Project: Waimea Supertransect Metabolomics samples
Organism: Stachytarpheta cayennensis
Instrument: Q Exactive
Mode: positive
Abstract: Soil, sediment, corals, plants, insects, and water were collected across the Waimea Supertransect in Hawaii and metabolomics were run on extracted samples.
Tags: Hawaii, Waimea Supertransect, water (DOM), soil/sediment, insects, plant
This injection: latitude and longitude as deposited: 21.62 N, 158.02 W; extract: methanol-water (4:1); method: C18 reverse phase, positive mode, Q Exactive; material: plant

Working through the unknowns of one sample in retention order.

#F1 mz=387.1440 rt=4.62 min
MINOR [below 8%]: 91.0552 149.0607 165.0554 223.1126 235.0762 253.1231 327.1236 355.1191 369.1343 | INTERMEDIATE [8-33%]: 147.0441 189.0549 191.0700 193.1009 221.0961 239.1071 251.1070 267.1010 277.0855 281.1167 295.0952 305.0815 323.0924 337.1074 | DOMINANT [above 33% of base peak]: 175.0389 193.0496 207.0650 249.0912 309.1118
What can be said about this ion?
C21H23O7+; most likely C21H22O7 as [M+H]+. No structure assigned. (p = 0.75).
Annotated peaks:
m/z 91.0552 C7H7+
m/z 147.0441 C9H7O2+
m/z 149.0607 C9H9O2+
m/z 165.0554 C9H9O3+
m/z 175.0389 C10H7O3+
m/z 189.0549 C11H9O3+
m/z 191.0700 C11H11O3+
m/z 193.0496 C10H9O4+
m/z 193.1009 C15H13+
m/z 207.0650 C11H11O4+
m/z 221.0961 C16H13O+
m/z 223.1126 C16H15O+
m/z 235.0762 C16H11O2+
m/z 239.1071 C16H15O2+
m/z 249.0912 C17H13O2+
m/z 251.1070 C17H15O2+
m/z 253.1231 C17H17O2+
m/z 305.0815 C19H13O4+ (C2H10O3 lost)
m/z 323.0924 C19H15O5+ (C2H8O2 lost)
m/z 327.1236 C19H19O5+ (C2H4O2 lost)
m/z 337.1074 C20H17O5+ (CH6O2 lost)
m/z 355.1191 C20H19O6+ (CH4O lost)
m/z 369.1343 C21H21O6+ (H2O lost)

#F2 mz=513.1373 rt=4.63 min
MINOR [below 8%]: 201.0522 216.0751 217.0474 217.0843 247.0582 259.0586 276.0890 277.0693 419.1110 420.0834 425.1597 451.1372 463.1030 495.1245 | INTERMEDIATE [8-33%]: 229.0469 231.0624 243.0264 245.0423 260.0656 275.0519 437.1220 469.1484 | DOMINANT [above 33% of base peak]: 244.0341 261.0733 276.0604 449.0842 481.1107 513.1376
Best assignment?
C24H26NaO11+; most likely C24H26O11 as [M+Na]+. No structure assigned. (p = 0.88).
Annotated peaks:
m/z 201.0522 C10H10NaO3+
m/z 217.0474 C10H10NaO4+
m/z 229.0469 C11H10NaO4+
m/z 231.0624 C11H12NaO4+
m/z 243.0264 C11H8NaO5+
m/z 244.0341 C11H9NaO5+•
m/z 245.0423 C11H10NaO5+
m/z 260.0656 C12H13NaO5+•
m/z 261.0733 C12H14NaO5+
m/z 276.0604 C12H13NaO6+•
m/z 419.1110 C22H20NaO7+ (C2H6O4 lost)
m/z 437.1220 C22H22NaO8+ (C2H4O3 lost)
m/z 451.1372 C23H24NaO8+ (CH2O3 lost)
m/z 469.1484 C23H26NaO9+ (CO2 lost)
m/z 481.1107 C23H22NaO10+ (CH4O lost)
m/z 513.1376 C24H26NaO11+ (precursor)

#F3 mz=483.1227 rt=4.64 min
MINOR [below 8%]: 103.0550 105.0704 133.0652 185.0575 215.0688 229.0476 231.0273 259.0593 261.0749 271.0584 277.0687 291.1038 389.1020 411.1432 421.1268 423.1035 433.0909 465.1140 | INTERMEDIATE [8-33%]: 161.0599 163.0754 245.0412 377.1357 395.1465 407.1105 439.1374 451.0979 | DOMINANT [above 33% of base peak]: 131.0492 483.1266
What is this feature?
Formula candidates: C19H28N2NaO7S2+, score 0.25. Precursor loses CH4O to 451.0979. By mass alone: 105.0704 C8H9+.

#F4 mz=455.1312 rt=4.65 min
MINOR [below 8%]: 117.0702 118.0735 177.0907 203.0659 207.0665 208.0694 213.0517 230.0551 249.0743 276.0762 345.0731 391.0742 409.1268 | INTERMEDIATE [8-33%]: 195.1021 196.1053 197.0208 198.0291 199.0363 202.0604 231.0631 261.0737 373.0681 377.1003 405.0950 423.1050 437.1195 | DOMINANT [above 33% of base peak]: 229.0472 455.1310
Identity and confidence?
Best ion formula, uncertain: C22H24NaO9+. (p = 0.66).
Annotated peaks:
m/z 177.0907 C11H13O2+
m/z 195.1021 C11H15O3+
m/z 197.0208 C10H6NaO3+
m/z 198.0291 C10H7NaO3+•
m/z 199.0363 C10H8NaO3+
m/z 207.0665 C11H11O4+
m/z 229.0472 C11H10NaO4+
m/z 231.0631 C11H12NaO4+
m/z 261.0737 C12H14NaO5+
m/z 377.1003 C20H18NaO6+ (C2H6O3 lost)
m/z 409.1268 C21H22NaO7+ (CH2O2 lost)
m/z 423.1050 C21H20NaO8+ (CH4O lost)
m/z 455.1310 C22H24NaO9+ (precursor)

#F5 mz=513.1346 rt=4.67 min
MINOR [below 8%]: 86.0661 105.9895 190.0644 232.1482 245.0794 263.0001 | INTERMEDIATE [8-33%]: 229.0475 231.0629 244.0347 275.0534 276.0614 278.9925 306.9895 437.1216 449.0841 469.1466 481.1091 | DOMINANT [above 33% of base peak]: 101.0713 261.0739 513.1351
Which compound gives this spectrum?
Best ion formula, uncertain: C24H26NaO11+.

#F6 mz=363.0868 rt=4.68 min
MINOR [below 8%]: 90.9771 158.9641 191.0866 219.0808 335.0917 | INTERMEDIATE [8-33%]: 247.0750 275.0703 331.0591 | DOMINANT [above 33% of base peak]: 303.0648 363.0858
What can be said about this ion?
Best ion formula, uncertain: C21H15O6+.

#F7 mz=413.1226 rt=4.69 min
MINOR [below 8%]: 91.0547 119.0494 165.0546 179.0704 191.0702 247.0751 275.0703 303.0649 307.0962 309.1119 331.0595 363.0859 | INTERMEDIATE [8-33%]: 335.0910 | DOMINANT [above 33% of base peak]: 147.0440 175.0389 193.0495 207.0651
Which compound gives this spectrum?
Best ion formula, uncertain: C22H21O8+. (p = 0.59).
Annotated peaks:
m/z 119.0494 C8H7O+
m/z 147.0440 C9H7O2+
m/z 165.0546 C9H9O3+
m/z 175.0389 C10H7O3+
m/z 193.0495 C10H9O4+
m/z 207.0651 C11H11O4+
m/z 275.0703 C18H11O3+
m/z 303.0649 C19H11O4+

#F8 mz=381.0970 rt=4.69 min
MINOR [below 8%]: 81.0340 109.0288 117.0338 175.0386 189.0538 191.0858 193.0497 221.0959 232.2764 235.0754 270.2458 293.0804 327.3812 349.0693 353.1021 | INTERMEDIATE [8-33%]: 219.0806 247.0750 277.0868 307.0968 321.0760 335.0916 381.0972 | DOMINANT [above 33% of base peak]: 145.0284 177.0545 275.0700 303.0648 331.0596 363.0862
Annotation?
Best ion formula, uncertain: C21H17O7+. (p = 0.66).
Annotated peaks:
m/z 109.0288 C6H5O2+
m/z 117.0338 C8H5O+
m/z 145.0284 C9H5O2+
m/z 177.0545 C10H9O3+
m/z 219.0806 C16H11O+
m/z 221.0959 C16H13O+
m/z 247.0750 C17H11O2+
m/z 275.0700 C18H11O3+
m/z 277.0868 C18H13O3+
m/z 307.0968 C19H15O4+ (C2H2O3 lost)
m/z 321.0760 C19H13O5+ (C2H4O2 lost)
m/z 335.0916 C20H15O5+ (CH2O2 lost)
m/z 353.1021 C20H17O6+ (CO lost)
m/z 363.0862 C21H15O6+ (H2O lost)
m/z 381.0972 C21H17O7+ (precursor)

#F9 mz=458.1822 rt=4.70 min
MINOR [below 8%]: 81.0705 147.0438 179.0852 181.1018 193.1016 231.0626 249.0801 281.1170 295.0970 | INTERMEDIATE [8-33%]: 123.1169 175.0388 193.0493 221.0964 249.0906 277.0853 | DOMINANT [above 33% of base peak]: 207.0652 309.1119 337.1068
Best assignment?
By mass alone: 123.1169 C9H15+, 81.0705 C6H9+.

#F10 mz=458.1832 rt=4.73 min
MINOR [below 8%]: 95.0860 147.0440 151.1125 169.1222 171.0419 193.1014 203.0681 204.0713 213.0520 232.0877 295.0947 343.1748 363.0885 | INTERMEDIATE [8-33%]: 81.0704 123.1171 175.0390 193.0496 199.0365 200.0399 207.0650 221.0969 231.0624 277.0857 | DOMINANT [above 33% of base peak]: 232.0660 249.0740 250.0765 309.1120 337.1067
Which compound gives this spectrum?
By mass alone: 123.1171 C9H15+, 95.0860 C7H11+, 81.0704 C6H9+.

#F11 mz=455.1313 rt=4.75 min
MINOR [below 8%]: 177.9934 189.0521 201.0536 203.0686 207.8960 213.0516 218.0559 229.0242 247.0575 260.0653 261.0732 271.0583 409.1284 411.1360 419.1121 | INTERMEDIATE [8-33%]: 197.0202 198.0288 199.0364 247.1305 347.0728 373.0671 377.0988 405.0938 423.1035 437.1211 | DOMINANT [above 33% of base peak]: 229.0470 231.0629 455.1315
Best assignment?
Best ion formula, uncertain: C22H24NaO9+. (p = 0.66).
Annotated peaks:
m/z 198.0288 C10H7NaO3+•
m/z 199.0364 C10H8NaO3+
m/z 201.0536 C10H10NaO3+
m/z 229.0470 C11H10NaO4+
m/z 231.0629 C11H12NaO4+
m/z 247.0575 C11H12NaO5+
m/z 261.0732 C12H14NaO5+
m/z 271.0583 C13H12NaO5+
m/z 437.1211 C22H22NaO8+ (H2O lost)
m/z 455.1315 C22H24NaO9+ (precursor)

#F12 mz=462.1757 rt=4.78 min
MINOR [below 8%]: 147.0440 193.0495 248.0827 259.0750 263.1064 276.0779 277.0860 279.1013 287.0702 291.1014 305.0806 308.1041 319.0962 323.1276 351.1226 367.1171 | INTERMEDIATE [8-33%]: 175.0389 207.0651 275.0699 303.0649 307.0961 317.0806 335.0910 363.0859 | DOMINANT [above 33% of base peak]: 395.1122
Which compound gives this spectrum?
C23H28NO9+; most likely C23H24O9 as [M+NH4]+. No structure assigned.

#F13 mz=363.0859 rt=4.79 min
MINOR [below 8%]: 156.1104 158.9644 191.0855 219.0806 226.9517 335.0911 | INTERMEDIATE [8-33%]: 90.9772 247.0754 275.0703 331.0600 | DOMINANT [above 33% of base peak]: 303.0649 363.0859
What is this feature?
Best ion formula, uncertain: C21H15O6+.

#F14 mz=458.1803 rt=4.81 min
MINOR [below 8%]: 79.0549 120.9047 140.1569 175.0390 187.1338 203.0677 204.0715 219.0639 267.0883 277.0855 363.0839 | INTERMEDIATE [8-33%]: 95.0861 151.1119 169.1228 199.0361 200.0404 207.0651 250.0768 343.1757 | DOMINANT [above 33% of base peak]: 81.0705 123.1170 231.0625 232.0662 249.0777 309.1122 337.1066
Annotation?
Best ion formula, uncertain: C24H28NO8+. This scan alone may not settle the call.

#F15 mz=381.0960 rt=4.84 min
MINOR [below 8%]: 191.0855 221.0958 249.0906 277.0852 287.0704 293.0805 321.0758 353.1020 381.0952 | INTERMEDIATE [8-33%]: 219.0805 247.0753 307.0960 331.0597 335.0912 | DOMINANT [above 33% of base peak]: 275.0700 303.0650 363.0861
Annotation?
Best ion formula, uncertain: C21H17O7+. (p = 0.66).
Annotated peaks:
m/z 191.0855 C15H11+
m/z 219.0805 C16H11O+
m/z 247.0753 C17H11O2+
m/z 275.0700 C18H11O3+
m/z 303.0650 C19H11O4+ (C2H6O3 lost)
m/z 335.0912 C20H15O5+ (CH2O2 lost)
m/z 353.1020 C20H17O6+ (CO lost)
m/z 363.0861 C21H15O6+ (H2O lost)
m/z 381.0952 C21H17O7+ (precursor)

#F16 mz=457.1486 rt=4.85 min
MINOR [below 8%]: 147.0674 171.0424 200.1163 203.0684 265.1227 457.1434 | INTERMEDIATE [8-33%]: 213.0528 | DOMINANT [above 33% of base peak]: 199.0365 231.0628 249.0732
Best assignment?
C22H26NaO9+; most likely C22H26O9 as [M+Na]+. No structure assigned. (p = 0.82).
Annotated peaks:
m/z 199.0365 C10H8NaO3+
m/z 203.0684 C10H12NaO3+
m/z 213.0528 C11H10NaO3+
m/z 231.0628 C11H12NaO4+
m/z 249.0732 C11H14NaO5+
m/z 457.1434 C22H26NaO9+ (precursor)

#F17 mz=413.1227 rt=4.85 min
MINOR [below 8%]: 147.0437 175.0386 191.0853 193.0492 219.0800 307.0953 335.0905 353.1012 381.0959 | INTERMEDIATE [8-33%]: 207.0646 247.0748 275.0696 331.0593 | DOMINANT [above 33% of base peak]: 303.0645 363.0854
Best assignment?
Ion formula C22H21O8+; adduct and structure open.

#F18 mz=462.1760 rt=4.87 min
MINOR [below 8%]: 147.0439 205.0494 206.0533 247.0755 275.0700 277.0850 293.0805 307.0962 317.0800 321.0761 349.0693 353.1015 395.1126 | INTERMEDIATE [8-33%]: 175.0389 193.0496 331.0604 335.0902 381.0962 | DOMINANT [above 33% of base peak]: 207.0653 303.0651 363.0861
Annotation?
Ion formula C23H28NO9+; adduct and structure open. This scan alone may not settle the call.

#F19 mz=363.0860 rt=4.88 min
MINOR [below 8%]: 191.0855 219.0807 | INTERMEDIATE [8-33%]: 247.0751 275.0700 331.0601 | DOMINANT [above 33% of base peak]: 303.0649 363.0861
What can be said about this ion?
Best ion formula, uncertain: C21H15O6+. (p = 0.81).
Annotated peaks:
m/z 219.0807 C16H11O+
m/z 247.0751 C17H11O2+
m/z 275.0700 C18H11O3+ (C3H4O3 lost)
m/z 303.0649 C19H11O4+ (C2H4O2 lost)
m/z 331.0601 C20H11O5+ (CH4O lost)
m/z 363.0861 C21H15O6+ (precursor)
